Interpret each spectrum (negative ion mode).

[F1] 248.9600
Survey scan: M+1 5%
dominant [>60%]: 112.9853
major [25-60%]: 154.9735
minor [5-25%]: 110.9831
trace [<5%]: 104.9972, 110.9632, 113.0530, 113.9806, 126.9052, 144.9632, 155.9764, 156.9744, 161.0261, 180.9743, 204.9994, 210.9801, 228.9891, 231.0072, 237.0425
Likely inorganic or metal-containing ion. Estimated probability 0.80. Eluted at 593 s. Collision energy 17.

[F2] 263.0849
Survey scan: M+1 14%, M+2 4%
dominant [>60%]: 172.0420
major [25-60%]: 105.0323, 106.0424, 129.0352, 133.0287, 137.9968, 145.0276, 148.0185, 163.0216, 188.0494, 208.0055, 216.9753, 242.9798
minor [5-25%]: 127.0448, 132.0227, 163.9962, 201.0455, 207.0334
Tentative formulas, best first: C13H15N2O2S- 0.13. Eluted at 603 s. Collision energy 19.

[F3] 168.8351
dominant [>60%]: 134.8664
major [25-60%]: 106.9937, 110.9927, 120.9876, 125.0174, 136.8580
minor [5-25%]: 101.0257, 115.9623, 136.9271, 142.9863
Likely inorganic or metal-containing ion. This scan alone may not settle the call. Estimated probability 0.78. Eluted at 605 s. Collision energy 11.

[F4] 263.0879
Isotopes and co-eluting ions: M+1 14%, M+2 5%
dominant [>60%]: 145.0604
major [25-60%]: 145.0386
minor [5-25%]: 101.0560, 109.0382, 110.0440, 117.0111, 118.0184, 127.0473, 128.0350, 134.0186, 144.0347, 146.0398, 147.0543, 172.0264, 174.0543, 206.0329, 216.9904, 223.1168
No annotation. Eluted at 613 s. Collision energy 19.

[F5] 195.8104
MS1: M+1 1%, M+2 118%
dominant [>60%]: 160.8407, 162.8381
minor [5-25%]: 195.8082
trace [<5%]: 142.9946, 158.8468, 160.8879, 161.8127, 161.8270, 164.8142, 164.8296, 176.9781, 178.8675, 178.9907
Likely inorganic or metal-containing ion. Estimated probability 0.80. Eluted at 649 s. Collision energy 13.2.

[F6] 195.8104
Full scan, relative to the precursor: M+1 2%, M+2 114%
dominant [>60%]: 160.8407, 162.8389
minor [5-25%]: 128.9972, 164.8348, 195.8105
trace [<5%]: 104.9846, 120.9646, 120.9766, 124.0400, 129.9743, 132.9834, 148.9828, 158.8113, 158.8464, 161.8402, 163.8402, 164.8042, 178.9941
Likely inorganic or metal-containing ion. Estimated probability 0.80. Eluted at 696 s. Collision energy 13.2.

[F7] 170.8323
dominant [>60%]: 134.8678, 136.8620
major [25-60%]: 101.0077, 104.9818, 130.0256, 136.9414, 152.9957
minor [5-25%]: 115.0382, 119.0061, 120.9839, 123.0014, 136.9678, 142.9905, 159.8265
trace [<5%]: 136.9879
Likely inorganic or metal-containing ion. This scan alone may not settle the call. Estimated probability 0.78. Eluted at 698 s. Collision energy 11.2.

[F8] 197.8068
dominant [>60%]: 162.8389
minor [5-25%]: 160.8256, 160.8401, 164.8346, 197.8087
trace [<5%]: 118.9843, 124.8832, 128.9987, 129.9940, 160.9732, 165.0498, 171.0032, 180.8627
Likely inorganic or metal-containing ion. Estimated probability 0.80. Eluted at 715 s. Collision energy 13.

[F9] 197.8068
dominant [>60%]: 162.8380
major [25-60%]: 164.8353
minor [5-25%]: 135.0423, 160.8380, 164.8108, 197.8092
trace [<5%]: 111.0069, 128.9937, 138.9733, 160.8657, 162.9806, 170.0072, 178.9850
Likely inorganic or metal-containing ion. Estimated probability 0.80. Eluted at 777 s. Collision energy 13.

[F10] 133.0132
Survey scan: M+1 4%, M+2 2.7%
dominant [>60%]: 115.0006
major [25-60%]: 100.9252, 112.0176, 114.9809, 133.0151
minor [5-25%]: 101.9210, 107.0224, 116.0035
Ion formula C4H5O5-; adduct and structure open. This scan alone may not settle the call. Eluted at 780 s. Collision energy 8.

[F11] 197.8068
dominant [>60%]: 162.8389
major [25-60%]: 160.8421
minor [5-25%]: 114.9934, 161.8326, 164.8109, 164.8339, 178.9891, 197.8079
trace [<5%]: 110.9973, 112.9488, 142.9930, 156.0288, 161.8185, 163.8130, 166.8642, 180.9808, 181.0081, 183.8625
Likely inorganic or metal-containing ion. Estimated probability 0.80. Eluted at 815 s. Collision energy 13.

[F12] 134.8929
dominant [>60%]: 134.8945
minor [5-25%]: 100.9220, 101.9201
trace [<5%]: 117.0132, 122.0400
Likely inorganic or metal-containing ion. This scan alone may not settle the call. Estimated probability 0.78. Eluted at 822 s. Collision energy 8.

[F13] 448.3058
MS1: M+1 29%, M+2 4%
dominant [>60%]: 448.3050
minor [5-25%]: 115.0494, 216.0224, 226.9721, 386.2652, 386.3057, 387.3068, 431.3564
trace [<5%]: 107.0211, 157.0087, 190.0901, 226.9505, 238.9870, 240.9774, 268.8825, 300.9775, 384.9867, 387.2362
No annotation. Eluted at 826 s. Collision energy 33.4.

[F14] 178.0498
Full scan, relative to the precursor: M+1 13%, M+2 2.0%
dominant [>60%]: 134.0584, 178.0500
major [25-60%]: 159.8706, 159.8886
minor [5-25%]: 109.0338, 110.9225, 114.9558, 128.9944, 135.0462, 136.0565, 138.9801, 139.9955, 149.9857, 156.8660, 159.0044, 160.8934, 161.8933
Ion C9H8NO3-, likely [M-H]- of C9H9NO3; structure open. Eluted at 844 s. Collision energy 12.

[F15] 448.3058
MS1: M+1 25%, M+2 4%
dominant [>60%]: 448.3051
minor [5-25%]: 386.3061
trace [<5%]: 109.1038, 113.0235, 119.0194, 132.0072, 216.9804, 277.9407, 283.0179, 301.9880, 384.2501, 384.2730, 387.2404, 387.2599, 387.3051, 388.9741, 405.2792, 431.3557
Best ion formula, uncertain: C26H42NO5-. This scan alone may not settle the call. Eluted at 859 s. Collision energy 33.4.

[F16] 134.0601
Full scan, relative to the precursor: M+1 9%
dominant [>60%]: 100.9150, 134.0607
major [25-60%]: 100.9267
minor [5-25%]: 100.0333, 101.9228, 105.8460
Best ion formula, uncertain: C8H8NO-. Much of the strong signal is not assigned to this ion. Eluted at 861 s. Collision energy 8.

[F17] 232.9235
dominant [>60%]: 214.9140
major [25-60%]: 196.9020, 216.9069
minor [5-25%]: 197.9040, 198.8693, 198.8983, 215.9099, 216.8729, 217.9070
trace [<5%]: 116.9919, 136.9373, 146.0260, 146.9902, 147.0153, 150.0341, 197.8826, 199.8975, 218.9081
Likely inorganic or metal-containing ion. Estimated probability 0.80. Eluted at 863 s. Collision energy 16.

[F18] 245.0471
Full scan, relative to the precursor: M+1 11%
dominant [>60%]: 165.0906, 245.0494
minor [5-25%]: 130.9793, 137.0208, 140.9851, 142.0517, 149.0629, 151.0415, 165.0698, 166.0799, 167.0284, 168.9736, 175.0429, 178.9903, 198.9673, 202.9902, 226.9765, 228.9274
Neutral losses: SO3 to 165.0906. Tentative formulas, best first: C10H13O5S- 0.16. Eluted at 866 s. Collision energy 17.

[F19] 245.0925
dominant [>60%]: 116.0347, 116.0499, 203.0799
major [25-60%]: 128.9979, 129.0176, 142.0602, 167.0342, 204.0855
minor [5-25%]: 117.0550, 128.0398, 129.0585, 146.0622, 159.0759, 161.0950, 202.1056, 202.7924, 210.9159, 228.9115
Best ion formula, uncertain: C13H13N2O3-. Eluted at 945 s. Collision energy 17.

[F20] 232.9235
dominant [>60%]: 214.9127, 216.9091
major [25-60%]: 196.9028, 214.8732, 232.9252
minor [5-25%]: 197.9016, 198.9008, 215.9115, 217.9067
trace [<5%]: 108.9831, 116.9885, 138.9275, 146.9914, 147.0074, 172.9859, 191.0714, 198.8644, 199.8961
Likely inorganic or metal-containing ion. Estimated probability 0.80. Eluted at 952 s. Collision energy 16.

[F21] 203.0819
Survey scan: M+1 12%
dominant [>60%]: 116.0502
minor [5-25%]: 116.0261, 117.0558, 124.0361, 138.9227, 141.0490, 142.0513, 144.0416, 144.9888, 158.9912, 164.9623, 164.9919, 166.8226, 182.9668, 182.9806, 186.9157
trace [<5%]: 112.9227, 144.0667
Ion formula C11H11N2O2-; adduct and structure open. This scan alone may not settle the call. Much of the strong signal is not assigned to this ion. Eluted at 956 s. Collision energy 14.

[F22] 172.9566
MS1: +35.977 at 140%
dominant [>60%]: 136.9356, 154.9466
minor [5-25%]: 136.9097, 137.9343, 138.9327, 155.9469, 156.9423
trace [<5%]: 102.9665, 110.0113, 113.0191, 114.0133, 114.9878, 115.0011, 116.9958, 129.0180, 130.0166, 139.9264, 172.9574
Likely inorganic or metal-containing ion. Estimated probability 0.80. Eluted at 956 s. Collision energy 11.

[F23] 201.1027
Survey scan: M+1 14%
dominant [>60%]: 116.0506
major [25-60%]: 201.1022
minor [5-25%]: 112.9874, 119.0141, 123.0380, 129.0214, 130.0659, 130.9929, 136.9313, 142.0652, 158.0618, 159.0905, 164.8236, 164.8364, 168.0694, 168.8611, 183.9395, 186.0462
Best ion formula, uncertain: C12H13N2O-. Estimated probability 0.54. Eluted at 960 s. Collision energy 14.
Assigned peaks: 201.1022: C12H13N2O- (precursor); 159.0905: C10H11N2-; 142.0652: C10H8N-; 130.0659: C9H8N-; 116.0506: C8H6N-

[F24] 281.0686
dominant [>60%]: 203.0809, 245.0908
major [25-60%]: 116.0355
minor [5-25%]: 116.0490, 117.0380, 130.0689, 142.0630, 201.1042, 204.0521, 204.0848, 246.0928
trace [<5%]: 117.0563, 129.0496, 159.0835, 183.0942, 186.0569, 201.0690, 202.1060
Best ion formula, uncertain: C13H14ClN2O3-. Another ion of the same compound would help confirm this. Estimated probability 0.59. Eluted at 965 s. Collision energy 20.
Assigned peaks: 245.0908: C13H13N2O3-; 203.0809: C11H11N2O2-; 116.0490: C8H6N-

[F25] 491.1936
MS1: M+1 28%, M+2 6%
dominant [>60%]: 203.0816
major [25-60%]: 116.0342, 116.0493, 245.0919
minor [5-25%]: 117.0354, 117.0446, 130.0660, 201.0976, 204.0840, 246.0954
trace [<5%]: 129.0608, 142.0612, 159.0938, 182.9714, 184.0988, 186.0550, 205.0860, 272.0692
Possibly a dimer of the ion at 245.0919. Tentative formulas, best first: C23H31N4O6S- 0.15. Eluted at 967 s. Collision energy 37.

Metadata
Source: Homo sapiens
MS platform: Agilent 6550 QTOF
Study design: Case-control metabolomics of follicular fluid from women undergoing IVF, comparing women with unexplained infertility to controls whose male partners had abnormal semen parameters. Samples were analysed by HILIC and reversed-phase LC-MS/MS in positive and negative modes.
Sample: clinical group: unexplained infertility; material: follicular fluid; method: HILIC negative mode; sample source: Follicular fluid; fertility status: UI
Project: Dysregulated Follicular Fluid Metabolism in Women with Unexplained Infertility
